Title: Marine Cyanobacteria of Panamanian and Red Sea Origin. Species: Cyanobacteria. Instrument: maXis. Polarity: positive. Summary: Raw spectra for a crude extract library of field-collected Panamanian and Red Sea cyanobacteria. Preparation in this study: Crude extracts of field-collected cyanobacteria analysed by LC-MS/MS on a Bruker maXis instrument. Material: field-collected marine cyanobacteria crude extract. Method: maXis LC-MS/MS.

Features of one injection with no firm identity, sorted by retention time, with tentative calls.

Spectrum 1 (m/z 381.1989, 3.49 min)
121.1012 2 C9H13+
137.0564 1
151.0841 15 C6H12N2NaO+
152.0882 3
155.0937 2
156.1339 2
163.0764 1 C10H11O2+
165.1004 2
166.0878 2 C9H12NO2+
175.1013 2
177.0618 1 C7H10N2NaO2+
181.0789 1
183.1474 4
185.0714 2 C11H9N2O+
188.1114 2
203.1129 2
205.1642 2
207.0712 2
223.1050 4 C9H16N2NaO3+
225.1078 1
231.0682 1
248.0933 3
249.0920 2
251.0981 13 C10H16N2NaO4+
252.1026 2
252.2787 2
265.1123 2
270.1376 1
281.1061 3
292.1327 2
315.1299 2
363.1869 2 C17H28N2NaO5+ loss of H2O
364.2272 1
378.7951 2
379.1972 1
381.2010 100
Which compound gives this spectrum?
Tentative composition C17H30N2NaO6+.
Possible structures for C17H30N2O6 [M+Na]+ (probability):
Bengamide E, COC(C(=O)NC1CCCCNC1=O)C(O)C(O)C(O)C=CC(C)C 0.39
something else 0.61

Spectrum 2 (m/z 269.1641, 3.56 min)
103.0571 4
105.0690 48 C8H9+ (*CCc1ccccc1)
106.0695 12
109.0645 4 C7H9O+
130.0639 14 C9H8N+
131.0488 16 C9H7O+
148.0749 38 C9H10NO+
149.0809 9
160.0710 5
181.1288 6
187.7950 6
193.0864 6
194.1075 6
202.1046 6
217.0069 6
249.1081 4
252.1370 100 C17H18NO+ loss of NH3
253.1408 25
255.2026 6
267.1208 5
269.1653 24 C17H21N2O+ precursor
Best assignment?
Likely 2-(2-aminoethyl)-N-(2-phenylethyl)benzamide, NCCc1ccccc1C(=O)NCCc1ccccc1 (C17H20N2O, [M+H]+). Likely class: Benzene and substituted derivatives.
Possible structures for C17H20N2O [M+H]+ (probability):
2-(2-aminoethyl)-N-(2-phenylethyl)benzamide, NCCc1ccccc1C(=O)NCCc1ccccc1 0.70
something else 0.30

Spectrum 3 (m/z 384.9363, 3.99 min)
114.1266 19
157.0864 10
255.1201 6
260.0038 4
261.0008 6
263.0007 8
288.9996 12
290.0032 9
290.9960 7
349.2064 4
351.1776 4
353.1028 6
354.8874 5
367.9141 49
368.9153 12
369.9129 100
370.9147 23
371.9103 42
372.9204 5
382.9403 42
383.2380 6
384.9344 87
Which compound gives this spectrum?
Reads as inorganic or metal-containing ion.

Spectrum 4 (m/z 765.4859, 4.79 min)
123.0812 6 C8H11O+
177.1158 4
297.1517 4
338.1404 6
373.1817 4
411.1870 6
419.2427 4
437.1866 7
474.3302 10
762.5076 4
765.4891 100 C40H66N6NaO7+ precursor
What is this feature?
Tentative composition C40H66N6NaO7+. Another ion of the same compound would help confirm this.

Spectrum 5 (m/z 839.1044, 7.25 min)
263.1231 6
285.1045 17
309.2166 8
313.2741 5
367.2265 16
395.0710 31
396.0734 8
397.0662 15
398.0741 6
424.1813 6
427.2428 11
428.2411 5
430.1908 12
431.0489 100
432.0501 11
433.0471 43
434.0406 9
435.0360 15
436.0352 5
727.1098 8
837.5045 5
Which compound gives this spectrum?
Tentative composition C34H46Cl6N4NaO2S2+.

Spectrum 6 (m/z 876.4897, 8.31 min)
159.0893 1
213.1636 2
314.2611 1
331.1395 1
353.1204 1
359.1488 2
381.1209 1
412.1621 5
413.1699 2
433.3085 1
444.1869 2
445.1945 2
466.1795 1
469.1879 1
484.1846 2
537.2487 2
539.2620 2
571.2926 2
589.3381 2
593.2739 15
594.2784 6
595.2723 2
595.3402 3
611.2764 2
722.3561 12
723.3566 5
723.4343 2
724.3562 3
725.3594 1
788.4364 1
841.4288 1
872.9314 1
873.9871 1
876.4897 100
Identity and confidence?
Tentatively Apratoxin H, CCC(C)C1C(=O)N2CCCCC2C(=O)OC(C(C)(C)C)CC(C)CC(O)C(C)C2=NC(C=C(C)C(=O)NC(Cc3ccc(OC)cc3)C(=O)N(C)C(C)C(=O)N1C)CS2 or a related isomer (C46H71N5O8S, [M+Na]+). Likely class: Peptidomimetics. Another ion of the same compound would help confirm this.

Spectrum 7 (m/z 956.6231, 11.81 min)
217.0306 7
245.8726 7
285.1397 5
473.2745 6
479.2489 8
563.3021 5
591.3834 100
592.3868 30
593.4006 45
594.3991 30
594.5818 5 C38H76NO3+
595.3984 8
661.3538 9
900.6241 6 C54H87NNaO8+ loss of C2O2
953.5824 4
954.3378 6
What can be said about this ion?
Tentative composition C56H87NNaO10+. Another ion of the same compound would help confirm this.

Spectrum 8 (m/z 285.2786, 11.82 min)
95.0835 22
97.1015 7 C7H13+
103.0792 5
109.1010 11 C8H13+
111.1168 17 C8H15+
113.1327 5 C8H17+
123.1173 12 C9H15+
125.1343 10 C9H17+
131.1039 4
139.1457 5
151.1485 7 C11H19+
152.1489 4
163.1591 5
165.1643 12
221.2247 62 C16H29+ loss of C2H8O2
222.2277 14
237.2178 6
239.2363 7 C16H31O+ loss of C2H6O
240.2455 6
257.2476 79 C16H33O2+ loss of C2H4
258.2543 11
259.2421 4
275.2574 4
276.2592 8
285.2782 100 C18H37O2+ precursor
What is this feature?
Tentative composition C18H37O2+.

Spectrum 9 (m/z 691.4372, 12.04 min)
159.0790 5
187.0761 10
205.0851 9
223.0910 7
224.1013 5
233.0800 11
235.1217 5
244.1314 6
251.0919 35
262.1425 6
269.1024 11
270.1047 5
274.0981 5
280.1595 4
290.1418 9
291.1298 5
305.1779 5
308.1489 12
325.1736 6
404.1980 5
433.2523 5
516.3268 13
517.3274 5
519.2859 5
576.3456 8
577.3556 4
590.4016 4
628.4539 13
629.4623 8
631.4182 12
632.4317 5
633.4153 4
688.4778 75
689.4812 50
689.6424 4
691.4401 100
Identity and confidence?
Tentative composition C37H64NaO10+.
